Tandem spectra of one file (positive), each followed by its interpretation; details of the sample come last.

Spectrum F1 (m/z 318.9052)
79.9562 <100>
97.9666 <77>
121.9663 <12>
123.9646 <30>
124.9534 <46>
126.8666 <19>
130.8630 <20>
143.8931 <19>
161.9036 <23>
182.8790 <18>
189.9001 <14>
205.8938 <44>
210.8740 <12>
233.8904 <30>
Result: Likely inorganic or metal-containing ion. Confidence 0.80. RT = 4.1 min

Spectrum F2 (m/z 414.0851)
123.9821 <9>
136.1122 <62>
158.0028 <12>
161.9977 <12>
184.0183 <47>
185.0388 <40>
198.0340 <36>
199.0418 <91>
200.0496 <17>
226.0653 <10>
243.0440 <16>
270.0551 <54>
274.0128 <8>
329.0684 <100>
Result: Unknown. RT = 4.1 min

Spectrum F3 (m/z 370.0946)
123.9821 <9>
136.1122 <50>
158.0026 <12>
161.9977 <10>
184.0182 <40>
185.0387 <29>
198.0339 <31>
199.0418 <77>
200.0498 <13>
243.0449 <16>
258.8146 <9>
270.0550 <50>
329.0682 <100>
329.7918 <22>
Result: No confident match or formula. RT = 4.1 min

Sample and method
Acquired on: Q Exactive
This injection: material: domoic acid standard; run type: standard
Dataset: 01212021 Chelomics-versus-native-metabolomics benchmarking data
